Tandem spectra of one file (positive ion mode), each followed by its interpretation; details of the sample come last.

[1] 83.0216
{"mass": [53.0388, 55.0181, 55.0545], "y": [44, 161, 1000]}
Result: Tentative composition CH4N2NaO+. Retention time: 137 s.

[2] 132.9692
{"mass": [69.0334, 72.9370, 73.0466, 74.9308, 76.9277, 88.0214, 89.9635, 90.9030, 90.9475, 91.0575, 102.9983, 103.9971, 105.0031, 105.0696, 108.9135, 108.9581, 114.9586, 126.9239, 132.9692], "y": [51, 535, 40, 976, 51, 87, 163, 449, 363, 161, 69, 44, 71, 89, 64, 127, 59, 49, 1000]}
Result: Reads as inorganic or metal-containing ion. (p = 0.80). Retention time: 137 s.

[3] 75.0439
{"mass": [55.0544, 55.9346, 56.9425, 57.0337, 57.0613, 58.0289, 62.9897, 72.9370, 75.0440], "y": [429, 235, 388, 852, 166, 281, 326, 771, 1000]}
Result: Ion C3H7O2+, likely [M+H]+ of C3H6O2; structure open. Retention time: 138 s.

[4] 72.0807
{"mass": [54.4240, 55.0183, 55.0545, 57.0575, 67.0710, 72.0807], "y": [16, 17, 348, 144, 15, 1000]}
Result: Ion C4H10N+, likely [M+H]+ of C4H9N; structure open. (p = 0.90). Retention time: 138 s.
Structure candidates for C4H9N [M+H]+, most likely first: Pyrrolidine, C1CCNC1: 0.19; butan-2-imine, CCC(C)=N: 0.04; none of these: 0.77
Peaks: m/z 72.0807 precursor; m/z 55.0545 C4H7+ (NH3 lost)

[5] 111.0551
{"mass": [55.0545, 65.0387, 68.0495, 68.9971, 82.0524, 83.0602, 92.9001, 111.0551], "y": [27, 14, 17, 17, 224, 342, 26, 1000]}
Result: [M+H]+ of C5H6N2O, probably Imidazole-4-acetaldehyde, O=CCc1c[nH]cn1. Likely class: Azoles. (p = 0.73). Retention time: 139 s.
Structure candidates for C5H6N2O [M+H]+, most likely first: Imidazole-4-acetaldehyde, O=CCc1c[nH]cn1: 0.73; none of these: 0.27
Peaks: m/z 111.0551 precursor; m/z 83.0602 C4H7N2+ (CO lost); m/z 68.0495 C4H6N+ (HNCO lost); m/z 55.0545 C4H7+ (CN2O lost)

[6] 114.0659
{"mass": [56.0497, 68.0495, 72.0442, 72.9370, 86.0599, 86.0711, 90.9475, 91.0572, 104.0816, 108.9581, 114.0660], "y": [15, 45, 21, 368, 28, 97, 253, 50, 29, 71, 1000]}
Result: Ion formula C4H8N3O+; adduct and structure open. A better scan would help confirm this. Retention time: 139 s.

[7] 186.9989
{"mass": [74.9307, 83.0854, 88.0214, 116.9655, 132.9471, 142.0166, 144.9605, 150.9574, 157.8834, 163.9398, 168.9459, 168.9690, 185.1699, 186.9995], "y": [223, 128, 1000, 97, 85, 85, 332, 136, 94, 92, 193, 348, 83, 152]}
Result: Reads as inorganic or metal-containing ion. (p = 0.65). Retention time: 139 s.

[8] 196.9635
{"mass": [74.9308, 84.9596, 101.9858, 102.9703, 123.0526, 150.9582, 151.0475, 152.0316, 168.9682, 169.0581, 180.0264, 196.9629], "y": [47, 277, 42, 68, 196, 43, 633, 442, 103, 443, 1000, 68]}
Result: Reads as inorganic or metal-containing ion. A better scan would help confirm this. (p = 0.78). Retention time: 139 s.

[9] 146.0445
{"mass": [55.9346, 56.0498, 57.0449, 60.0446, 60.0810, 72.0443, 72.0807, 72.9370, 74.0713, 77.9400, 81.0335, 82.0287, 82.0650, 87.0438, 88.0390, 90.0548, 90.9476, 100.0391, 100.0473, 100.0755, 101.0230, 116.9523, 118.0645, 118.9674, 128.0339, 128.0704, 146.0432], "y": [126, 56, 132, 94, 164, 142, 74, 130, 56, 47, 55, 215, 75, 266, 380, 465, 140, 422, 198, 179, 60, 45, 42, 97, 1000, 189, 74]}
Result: Ion C5H8NO4+, likely [M+H]+ of C5H7NO4; structure open. (p = 0.83). Retention time: 140 s.
Peaks: m/z 146.0432 precursor; m/z 128.0339 C5H6NO3+ (H2O lost); m/z 101.0230 C4H5O3+ (CH3NO lost); m/z 100.0391 C4H6NO2+ (CH2O2 lost); m/z 90.0548 C3H8NO2+ (C2O2 lost); m/z 88.0390 C3H6NO2+ (C2H2O2 lost); m/z 87.0438 C4H7O2+ (CHNO2 lost); m/z 82.0287 C4H4NO+ (CH2O2 + H2O lost); m/z 72.0443 C3H6NO+ (C2H2O3 lost); m/z 60.0446 C2H6NO+ (C3H2O3 lost); m/z 56.0498 C3H6N+ (C2H2O4 lost)

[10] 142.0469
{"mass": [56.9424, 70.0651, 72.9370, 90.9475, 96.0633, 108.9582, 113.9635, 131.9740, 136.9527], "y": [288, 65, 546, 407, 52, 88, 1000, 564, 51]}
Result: Reads as inorganic or metal-containing ion. (p = 0.80). Retention time: 140 s.

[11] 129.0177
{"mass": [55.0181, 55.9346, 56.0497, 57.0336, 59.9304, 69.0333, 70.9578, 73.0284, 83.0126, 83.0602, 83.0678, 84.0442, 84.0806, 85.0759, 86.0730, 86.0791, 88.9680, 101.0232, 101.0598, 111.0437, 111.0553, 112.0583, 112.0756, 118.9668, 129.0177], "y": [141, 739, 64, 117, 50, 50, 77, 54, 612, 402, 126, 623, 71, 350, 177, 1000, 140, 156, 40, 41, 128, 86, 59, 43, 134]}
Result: Ion formula C5H5O4+; adduct and structure open. A better scan would help confirm this. Some main peaks are unassigned, so the spectrum may be mixed. Retention time: 140 s.

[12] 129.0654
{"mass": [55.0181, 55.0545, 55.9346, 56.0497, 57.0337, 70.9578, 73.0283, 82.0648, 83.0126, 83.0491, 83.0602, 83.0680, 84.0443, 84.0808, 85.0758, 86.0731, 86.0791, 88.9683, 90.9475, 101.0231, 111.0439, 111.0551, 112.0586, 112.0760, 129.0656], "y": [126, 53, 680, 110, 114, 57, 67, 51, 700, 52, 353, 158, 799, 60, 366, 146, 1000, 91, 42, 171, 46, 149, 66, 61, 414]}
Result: Ion C5H9N2O2+, likely [M+H]+ of C5H8N2O2; structure open. (p = 0.77). Retention time: 140 s.
Peaks: m/z 129.0656 precursor; m/z 111.0551 C5H7N2O+ (H2O lost); m/z 85.0758 C4H9N2+ (CO2 lost); m/z 84.0443 C4H6NO+ (CH3NO lost); m/z 83.0602 C4H7N2+ (CH2O2 lost); m/z 83.0126 C4H3O2+ (CH6N2 lost); m/z 73.0283 C3H5O2+ (C2H4N2 lost); m/z 57.0337 C3H5O+ (C2H4N2O lost); m/z 56.0497 C3H6N+ (C2H3NO2 lost); m/z 55.0545 C4H7+ (CH2N2O2 lost); m/z 55.0181 C3H3O+ (C2H6N2O lost)

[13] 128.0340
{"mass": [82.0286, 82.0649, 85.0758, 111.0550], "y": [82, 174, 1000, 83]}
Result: Ion formula C5H6NO3+; adduct and structure open. A better scan would help confirm this. Some main peaks are unassigned, so the spectrum may be mixed. Retention time: 142 s.

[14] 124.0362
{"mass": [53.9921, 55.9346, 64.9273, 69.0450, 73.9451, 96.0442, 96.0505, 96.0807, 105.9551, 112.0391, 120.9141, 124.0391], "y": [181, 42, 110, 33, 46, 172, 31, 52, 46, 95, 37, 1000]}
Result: Ion C6H6NO2+, likely [M+H]+ of C6H5NO2; structure open. Retention time: 142 s.

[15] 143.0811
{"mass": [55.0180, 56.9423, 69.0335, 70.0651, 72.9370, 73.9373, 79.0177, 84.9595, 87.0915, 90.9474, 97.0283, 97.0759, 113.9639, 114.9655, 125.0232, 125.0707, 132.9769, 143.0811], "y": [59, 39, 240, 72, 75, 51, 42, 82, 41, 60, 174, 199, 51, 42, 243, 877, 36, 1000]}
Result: Ion C6H11N2O2+, likely [M+H]+ of C6H10N2O2; structure open. (p = 0.84). Retention time: 142 s.
Peaks: m/z 143.0811 precursor; m/z 125.0707 C6H9N2O+ (H2O lost); m/z 97.0759 C5H9N2+ (CH2O2 lost); m/z 97.0283 C5H5O2+ (CH6N2 lost); m/z 87.0915 C4H11N2+ (C2O2 lost); m/z 79.0177 C5H3O+ (CH8N2O lost); m/z 70.0651 C4H8N+ (C2H3NO2 lost); m/z 69.0335 C4H5O+ (C2H6N2O lost); m/z 55.0180 C3H3O+ (C3H8N2O lost)

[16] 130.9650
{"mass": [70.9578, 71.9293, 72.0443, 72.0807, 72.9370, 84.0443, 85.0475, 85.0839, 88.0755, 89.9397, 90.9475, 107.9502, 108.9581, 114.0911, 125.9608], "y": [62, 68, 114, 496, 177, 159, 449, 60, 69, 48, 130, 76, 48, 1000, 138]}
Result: Unknown. Retention time: 143 s.

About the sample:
Species: Homo sapiens
This injection: material: plasma; method: LC-MS/MS positive, data-dependent MS2 setting IE2
Project: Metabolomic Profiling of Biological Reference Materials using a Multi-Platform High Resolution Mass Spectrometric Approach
Keywords: Metabolomics, Biofluid
